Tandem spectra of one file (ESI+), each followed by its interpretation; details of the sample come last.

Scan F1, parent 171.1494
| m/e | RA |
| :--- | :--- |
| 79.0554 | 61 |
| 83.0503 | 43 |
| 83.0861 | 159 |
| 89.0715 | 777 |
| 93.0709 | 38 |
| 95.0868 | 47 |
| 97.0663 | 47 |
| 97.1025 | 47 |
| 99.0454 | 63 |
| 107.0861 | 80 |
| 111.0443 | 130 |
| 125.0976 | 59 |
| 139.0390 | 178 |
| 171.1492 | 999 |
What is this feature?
Peaks explained: 89.0715 C3H9N2O+, 83.0861 C6H11+. Likely formula C9H18N2O ([M+H]+, ion C9H19N2O+). Retention time: 3 s.
Candidates for C9H18N2O [M+H]+, with the chance of each: 3-Cyclohexyl-1,1-dimethylurea, CN(C)C(=O)NC1CCCCC1, p=0.25; 1-Cyclohexyl-3-ethylurea, CCNC(=O)NC1CCCCC1, p=0.05; something else, p=0.70

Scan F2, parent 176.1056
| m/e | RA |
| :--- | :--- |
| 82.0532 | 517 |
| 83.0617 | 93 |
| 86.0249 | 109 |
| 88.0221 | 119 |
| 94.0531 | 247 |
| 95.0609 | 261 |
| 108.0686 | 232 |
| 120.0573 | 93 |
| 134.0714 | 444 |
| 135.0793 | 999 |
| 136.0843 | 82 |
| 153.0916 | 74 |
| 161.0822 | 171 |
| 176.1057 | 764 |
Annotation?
Fragments with one fitting formula: 161.0822 C8H9N4+, 134.0714 C7H8N3+. Retention time: 4 s.

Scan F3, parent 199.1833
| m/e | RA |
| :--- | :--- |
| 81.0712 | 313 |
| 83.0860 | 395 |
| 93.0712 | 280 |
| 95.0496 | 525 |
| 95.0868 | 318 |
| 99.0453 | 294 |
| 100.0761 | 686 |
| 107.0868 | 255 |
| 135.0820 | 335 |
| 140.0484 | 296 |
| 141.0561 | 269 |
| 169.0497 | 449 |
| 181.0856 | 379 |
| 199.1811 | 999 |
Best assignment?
Not annotated. Retention time: 5 s.

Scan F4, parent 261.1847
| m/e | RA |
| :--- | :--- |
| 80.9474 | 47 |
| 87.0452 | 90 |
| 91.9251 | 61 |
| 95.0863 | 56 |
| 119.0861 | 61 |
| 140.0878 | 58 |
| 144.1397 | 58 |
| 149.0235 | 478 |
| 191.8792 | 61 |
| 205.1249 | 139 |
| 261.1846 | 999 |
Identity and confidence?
Fragments with one fitting formula: 119.0861 C9H11+, 95.0863 C7H11+. Retention time: 5 s.

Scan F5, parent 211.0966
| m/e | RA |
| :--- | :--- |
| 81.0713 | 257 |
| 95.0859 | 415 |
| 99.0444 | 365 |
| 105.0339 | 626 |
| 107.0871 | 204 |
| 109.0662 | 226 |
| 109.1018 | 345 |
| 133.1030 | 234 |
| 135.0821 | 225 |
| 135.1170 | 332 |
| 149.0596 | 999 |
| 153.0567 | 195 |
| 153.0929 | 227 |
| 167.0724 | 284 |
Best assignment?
Likely formula C11H14O4 ([M+H]+, ion C11H15O4+). A better scan would help confirm this. Retention time: 5 s.

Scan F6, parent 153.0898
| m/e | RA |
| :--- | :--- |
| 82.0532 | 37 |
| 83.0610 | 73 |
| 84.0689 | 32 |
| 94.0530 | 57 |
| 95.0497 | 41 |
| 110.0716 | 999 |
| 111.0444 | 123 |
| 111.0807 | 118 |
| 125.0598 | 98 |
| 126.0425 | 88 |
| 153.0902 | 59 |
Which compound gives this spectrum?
Likely formula C9H12O2 ([M+H]+, ion C9H13O2+). Retention time: 9 s.

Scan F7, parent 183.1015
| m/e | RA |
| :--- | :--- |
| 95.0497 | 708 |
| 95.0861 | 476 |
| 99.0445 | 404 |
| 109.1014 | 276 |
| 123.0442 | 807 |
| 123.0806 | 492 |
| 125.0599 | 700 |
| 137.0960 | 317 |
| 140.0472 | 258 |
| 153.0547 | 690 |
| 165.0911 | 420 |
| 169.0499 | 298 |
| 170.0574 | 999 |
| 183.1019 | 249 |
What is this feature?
Precursor loses H2O to 165.0911, CH2O2 to 137.0960, C2H2O3 to 109.1014. Likely formula C10H14O3 ([M+H]+, ion C10H15O3+). Retention time: 19 s.

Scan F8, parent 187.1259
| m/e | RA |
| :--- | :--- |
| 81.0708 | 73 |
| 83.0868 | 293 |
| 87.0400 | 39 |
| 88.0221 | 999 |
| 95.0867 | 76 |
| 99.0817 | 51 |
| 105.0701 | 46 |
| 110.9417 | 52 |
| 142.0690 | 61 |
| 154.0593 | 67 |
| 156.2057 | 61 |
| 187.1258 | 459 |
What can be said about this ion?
Tentatively 3-cyclohexyl-1,1-dimethylthiourea, CN(C)C(=S)NC1CCCCC1 (C9H18N2S, [M+H]+). Retention time: 22 s.
Candidates for C9H18N2S [M+H]+, with the chance of each: 3-cyclohexyl-1,1-dimethylthiourea, CN(C)C(=S)NC1CCCCC1, p=0.64; something else, p=0.36

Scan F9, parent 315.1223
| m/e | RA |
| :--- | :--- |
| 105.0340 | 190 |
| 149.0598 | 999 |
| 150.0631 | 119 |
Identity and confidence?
[M+H]+ of C18H18O5; probably Diethylene glycol dibenzoate, O=C(OCCOCCOC(=O)c1ccccc1)c1ccccc1 or a near isomer. Retention time: 24 s.
Candidates for C18H18O5 [M+H]+, with the chance of each: Diethylene glycol dibenzoate, O=C(OCCOCCOC(=O)c1ccccc1)c1ccccc1, p=0.42; something else, p=0.58

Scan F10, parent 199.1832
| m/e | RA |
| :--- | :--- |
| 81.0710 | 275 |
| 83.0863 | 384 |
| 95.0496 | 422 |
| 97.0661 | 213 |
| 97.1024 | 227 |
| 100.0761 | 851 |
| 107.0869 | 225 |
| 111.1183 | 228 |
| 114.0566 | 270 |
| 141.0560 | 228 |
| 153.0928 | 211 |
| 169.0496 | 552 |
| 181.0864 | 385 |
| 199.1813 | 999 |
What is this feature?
Fragments with one fitting formula: 83.0863 C6H11+. Retention time: 26 s.

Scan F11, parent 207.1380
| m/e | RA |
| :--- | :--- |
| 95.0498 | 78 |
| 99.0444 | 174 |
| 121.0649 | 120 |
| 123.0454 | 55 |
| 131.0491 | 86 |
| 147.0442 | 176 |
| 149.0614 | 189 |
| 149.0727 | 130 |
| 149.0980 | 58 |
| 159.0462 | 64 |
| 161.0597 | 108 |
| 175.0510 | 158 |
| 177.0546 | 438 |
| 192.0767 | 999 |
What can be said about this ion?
Ion formula probably C13H19O2+. Some main peaks are unassigned, so the spectrum may be mixed. Retention time: 31 s.

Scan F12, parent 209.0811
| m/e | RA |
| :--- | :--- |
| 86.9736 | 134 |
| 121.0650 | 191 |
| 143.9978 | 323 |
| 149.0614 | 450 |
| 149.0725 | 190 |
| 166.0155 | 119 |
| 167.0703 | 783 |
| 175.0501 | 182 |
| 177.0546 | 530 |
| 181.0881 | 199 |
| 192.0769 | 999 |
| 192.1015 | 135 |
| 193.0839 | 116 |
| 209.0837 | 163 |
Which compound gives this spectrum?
Precursor loses CH4O to 177.0546, C2H2O to 167.0703, C2H4O2 to 149.0614. Composition C11H13O4+; not identified further. Retention time: 31 s.

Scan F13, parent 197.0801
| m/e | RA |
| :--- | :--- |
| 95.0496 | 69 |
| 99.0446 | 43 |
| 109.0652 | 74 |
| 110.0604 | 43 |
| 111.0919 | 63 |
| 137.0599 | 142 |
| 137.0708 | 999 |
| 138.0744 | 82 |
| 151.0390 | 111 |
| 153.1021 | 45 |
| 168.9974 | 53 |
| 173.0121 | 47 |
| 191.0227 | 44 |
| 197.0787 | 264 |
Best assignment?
Precursor loses C2H6O to 151.0390, C2H4O2 to 137.0599. Ion formula probably C10H13O4+. A better scan would help confirm this. Some main peaks are unassigned, so the spectrum may be mixed. Retention time: 31 s.

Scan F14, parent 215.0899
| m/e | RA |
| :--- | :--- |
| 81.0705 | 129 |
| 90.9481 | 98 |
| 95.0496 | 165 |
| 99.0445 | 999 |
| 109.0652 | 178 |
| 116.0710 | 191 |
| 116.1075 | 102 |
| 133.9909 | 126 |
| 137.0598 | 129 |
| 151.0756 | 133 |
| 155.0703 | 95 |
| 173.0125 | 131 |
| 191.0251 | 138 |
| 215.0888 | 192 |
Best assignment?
Ion formula probably C8H16NaO5+. The call may need more than this one scan. Retention time: 32 s.

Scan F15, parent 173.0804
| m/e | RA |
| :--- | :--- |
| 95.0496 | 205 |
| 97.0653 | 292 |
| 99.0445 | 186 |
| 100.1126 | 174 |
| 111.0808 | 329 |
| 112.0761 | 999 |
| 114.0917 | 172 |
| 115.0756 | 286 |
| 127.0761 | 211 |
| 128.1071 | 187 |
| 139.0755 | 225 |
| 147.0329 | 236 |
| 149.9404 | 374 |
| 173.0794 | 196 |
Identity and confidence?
Precursor loses CH2O2 to 127.0761. Fragments with one fitting formula: 127.0761 C7H11O2+, 115.0756 C6H11O2+, 112.0761 C6H10NO+, 111.0808 C7H11O+, 99.0445 C5H7O2+, 97.0653 C6H9O+, 95.0496 C6H7O+. Retention time: 32 s.

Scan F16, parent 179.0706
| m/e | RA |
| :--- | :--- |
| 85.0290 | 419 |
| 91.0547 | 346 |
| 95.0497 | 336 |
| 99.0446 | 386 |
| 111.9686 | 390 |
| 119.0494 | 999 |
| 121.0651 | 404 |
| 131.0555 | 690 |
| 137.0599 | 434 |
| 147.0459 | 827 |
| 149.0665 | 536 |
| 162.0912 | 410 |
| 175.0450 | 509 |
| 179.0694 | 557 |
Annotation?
Precursor loses CH4O to 147.0459, C2H2O to 137.0599, C2H4O2 to 119.0494. Fragments with one fitting formula: 121.0651 C8H9O+, 99.0446 C5H7O2+, 95.0497 C6H7O+, 91.0547 C7H7+, 85.0290 C4H5O2+. Possible markers: 91.0547 (benzyl or tropylium). Retention time: 32 s.

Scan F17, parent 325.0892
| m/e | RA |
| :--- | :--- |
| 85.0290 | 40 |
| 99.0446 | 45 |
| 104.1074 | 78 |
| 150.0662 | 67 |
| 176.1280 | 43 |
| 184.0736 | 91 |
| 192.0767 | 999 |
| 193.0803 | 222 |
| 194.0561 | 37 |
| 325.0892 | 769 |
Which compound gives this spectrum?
Ion formula probably C13H18NaO8+. Retention time: 33 s.

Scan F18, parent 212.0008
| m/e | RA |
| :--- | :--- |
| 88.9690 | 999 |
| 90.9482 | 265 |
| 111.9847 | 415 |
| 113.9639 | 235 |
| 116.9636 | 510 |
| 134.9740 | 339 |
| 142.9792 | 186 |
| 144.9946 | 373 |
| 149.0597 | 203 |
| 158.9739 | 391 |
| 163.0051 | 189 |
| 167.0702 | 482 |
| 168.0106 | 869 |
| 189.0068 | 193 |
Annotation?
Likely iron adduct ion: FeC7H10NO3+. Retention time: 33 s.

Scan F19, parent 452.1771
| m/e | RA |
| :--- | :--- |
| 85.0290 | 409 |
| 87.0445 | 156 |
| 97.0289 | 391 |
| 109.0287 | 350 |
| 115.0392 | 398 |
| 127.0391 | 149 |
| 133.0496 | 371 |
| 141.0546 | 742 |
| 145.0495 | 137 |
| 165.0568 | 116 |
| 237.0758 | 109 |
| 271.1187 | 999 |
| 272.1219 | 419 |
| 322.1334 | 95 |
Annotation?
Tentatively COc1cc(OC2OC(COC3OCC(O)(CO)C3O)C(O)C(O)C2O)ccc1O or a related isomer (C18H26O12, [M+NH4]+). Retention time: 33 s.

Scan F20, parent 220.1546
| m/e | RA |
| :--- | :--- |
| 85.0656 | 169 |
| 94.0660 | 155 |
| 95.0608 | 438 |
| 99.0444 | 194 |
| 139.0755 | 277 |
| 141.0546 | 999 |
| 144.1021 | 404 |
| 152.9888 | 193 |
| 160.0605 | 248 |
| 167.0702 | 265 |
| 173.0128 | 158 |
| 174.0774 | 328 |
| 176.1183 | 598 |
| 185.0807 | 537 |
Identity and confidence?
Ion formula probably C10H22NO4+. This ion alone may not settle the call. Some main peaks are unassigned, so the spectrum may be mixed. Retention time: 34 s.

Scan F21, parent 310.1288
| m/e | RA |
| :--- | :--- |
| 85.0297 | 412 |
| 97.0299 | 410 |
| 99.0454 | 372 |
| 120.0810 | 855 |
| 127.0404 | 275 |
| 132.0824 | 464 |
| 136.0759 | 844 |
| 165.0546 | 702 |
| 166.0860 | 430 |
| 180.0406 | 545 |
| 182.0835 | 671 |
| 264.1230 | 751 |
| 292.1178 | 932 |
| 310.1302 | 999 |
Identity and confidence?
Precursor loses H2O to 292.1178, CH2O2 to 264.1230. Composition C15H20NO6+; not identified further. A better scan would help confirm this. Retention time: 35 s.

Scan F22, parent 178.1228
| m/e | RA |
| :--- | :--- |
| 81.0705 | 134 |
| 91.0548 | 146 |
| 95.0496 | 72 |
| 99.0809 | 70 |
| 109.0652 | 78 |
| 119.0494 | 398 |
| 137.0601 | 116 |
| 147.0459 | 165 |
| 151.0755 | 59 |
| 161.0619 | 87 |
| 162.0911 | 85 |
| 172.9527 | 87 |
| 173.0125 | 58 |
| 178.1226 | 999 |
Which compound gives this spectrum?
Precursor loses C3H9N to 119.0494. Likely formula C11H15NO ([M+H]+, ion C11H16NO+). Retention time: 36 s.

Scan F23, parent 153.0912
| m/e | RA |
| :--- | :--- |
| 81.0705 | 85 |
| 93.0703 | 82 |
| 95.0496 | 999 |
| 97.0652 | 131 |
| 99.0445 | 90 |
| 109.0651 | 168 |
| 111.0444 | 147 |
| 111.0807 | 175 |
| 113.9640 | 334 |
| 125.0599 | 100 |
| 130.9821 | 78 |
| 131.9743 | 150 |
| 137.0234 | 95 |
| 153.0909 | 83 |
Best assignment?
Precursor loses C2H4 to 125.0599, C2H2O to 111.0807, C3H6 to 111.0444. Main product ions: 111.0807 C7H11O+, 111.0444 C6H7O2+, 109.0651 C7H9O+, 95.0496 C6H7O+. Likely formula C9H12O2 ([M+H]+, ion C9H13O2+). Retention time: 36 s.

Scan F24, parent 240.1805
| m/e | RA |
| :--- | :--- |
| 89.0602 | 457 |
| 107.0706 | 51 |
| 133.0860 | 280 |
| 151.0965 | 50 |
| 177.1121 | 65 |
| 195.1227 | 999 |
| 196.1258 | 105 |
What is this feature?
Precursor loses C2H7N to 195.1227. Likely 3,6,9,12-Tetraoxatetradecan-1-ol, CCOCCOCCOCCOCCO (C10H22O5, [M+NH4]+). Likely class: Organooxygen compounds. Retention time: 36 s.
Candidates for C10H22O5 [M+NH4]+, with the chance of each: 3,6,9,12-Tetraoxatetradecan-1-ol, CCOCCOCCOCCOCCO, p=0.73; something else, p=0.27

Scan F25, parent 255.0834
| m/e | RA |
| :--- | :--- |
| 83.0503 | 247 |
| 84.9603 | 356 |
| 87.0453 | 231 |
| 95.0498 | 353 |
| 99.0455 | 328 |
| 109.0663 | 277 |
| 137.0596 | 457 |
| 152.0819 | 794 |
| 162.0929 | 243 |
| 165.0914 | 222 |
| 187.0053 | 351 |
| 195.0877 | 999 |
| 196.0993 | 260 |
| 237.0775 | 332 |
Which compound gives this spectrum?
Fragments with one fitting formula: 152.0819 C7H10N3O+, 95.0498 C6H7O+. Retention time: 37 s.

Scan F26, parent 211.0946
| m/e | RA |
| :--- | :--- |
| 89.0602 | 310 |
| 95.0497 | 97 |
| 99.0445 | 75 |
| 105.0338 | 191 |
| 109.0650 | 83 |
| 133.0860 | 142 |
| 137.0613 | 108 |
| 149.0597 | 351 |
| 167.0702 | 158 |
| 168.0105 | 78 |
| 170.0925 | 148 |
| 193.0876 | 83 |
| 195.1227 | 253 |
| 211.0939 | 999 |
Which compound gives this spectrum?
Ion formula probably C9H16NaO4+. This ion alone may not settle the call. Retention time: 37 s.

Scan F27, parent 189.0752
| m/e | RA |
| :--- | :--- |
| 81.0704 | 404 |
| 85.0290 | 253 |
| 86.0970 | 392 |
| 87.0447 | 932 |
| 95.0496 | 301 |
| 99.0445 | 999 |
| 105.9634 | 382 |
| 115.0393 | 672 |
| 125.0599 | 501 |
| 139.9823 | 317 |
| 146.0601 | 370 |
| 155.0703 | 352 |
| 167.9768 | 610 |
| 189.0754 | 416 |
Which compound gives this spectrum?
Precursor loses CH2O2 + H2O to 125.0599. Fragments with one fitting formula: 155.0703 C8H11O3+, 125.0599 C7H9O2+, 115.0393 C5H7O3+, 99.0445 C5H7O2+, 95.0496 C6H7O+, 87.0447 C4H7O2+, 85.0290 C4H5O2+, 81.0704 C6H9+. Retention time: 38 s.

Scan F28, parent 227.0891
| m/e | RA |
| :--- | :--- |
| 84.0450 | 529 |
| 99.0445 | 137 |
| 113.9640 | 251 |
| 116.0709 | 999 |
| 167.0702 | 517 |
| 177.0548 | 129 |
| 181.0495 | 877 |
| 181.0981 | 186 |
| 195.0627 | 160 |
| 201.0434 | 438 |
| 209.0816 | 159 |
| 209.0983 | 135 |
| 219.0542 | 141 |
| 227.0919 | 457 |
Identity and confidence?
Precursor loses CH4O to 195.0627. Ion formula probably C11H15O5+. Some main peaks are unassigned, so the spectrum may be mixed. Retention time: 40 s.

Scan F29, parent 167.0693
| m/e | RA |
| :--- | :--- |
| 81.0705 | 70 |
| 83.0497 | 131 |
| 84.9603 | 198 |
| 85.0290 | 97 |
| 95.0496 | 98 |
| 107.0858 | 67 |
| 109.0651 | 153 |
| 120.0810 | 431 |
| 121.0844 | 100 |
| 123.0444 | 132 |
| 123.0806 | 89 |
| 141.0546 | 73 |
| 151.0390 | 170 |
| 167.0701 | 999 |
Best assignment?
Fragments with one fitting formula: 123.0444 C7H7O2+, 109.0651 C7H9O+, 107.0858 C8H11+, 95.0496 C6H7O+, 85.0290 C4H5O2+, 83.0497 C5H7O+, 81.0705 C6H9+. Retention time: 40 s.

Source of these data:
Source given for the study: environmental samples
Mass spectrometer: Q-Exactive
Preparation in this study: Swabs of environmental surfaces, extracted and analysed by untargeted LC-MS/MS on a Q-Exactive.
Material: environmental swab
Setting: human habitat
Title: MS Human Habitat Group 2
MassIVE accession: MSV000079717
